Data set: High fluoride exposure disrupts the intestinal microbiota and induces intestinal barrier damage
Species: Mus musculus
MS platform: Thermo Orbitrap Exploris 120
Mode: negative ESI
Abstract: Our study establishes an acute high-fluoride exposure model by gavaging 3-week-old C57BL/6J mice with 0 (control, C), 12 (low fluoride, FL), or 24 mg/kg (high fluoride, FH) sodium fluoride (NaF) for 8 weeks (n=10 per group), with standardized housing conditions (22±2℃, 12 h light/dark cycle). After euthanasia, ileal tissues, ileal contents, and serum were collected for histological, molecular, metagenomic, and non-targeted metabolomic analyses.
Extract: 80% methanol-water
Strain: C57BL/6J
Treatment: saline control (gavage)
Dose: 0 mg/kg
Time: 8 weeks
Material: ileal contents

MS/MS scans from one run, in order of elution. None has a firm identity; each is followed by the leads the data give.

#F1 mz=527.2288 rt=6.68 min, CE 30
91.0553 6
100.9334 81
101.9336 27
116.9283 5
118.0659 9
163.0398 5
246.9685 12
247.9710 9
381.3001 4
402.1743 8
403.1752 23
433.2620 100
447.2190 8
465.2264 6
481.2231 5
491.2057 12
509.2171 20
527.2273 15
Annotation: Not annotated. The spectrum may be mixed.

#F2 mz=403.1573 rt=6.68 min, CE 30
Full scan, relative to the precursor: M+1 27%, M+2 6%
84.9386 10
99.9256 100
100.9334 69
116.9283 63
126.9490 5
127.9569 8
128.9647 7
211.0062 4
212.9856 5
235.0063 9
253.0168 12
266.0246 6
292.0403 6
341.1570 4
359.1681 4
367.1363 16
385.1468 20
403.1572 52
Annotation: Reads as iron adduct ion (FeC18H34NO3Cl-). Confidence 0.53.

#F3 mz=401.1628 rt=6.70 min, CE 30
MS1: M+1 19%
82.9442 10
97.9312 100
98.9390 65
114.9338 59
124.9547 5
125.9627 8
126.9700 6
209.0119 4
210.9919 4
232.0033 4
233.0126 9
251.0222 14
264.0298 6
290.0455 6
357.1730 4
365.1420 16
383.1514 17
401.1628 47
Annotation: Neutral losses: H2O to 383.1514, 2 H2O to 365.1420.

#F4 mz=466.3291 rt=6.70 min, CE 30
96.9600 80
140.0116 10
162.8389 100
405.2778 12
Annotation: Ion formula probably C23H49NO6P-. A better scan would help confirm this. The spectrum may be mixed.

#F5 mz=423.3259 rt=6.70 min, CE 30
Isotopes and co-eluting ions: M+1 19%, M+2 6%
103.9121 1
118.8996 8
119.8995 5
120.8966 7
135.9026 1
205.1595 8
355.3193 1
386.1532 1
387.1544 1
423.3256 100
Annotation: Likely formula C29H44O2 ([M-H]-, ion C29H43O2-).

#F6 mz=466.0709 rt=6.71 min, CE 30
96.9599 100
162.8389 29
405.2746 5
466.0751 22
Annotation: Reads as inorganic or metal-containing ion. Confidence 0.80. The spectrum may be mixed.

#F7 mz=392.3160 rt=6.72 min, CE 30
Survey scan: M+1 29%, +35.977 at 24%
130.0871 100 C6H12NO2-
348.3257 9 C23H42NO-
392.3159 95 C24H42NO3- (precursor)
Annotation: Likely the lipid FA 18:2 amide of leucine (C24H43NO3, [M-H]-). Confidence 0.78.

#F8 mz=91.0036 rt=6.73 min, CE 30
44.9982 100 CHO2-
Annotation: The ion is C2H3O4-. A better scan would help confirm this. Confidence 0.92.
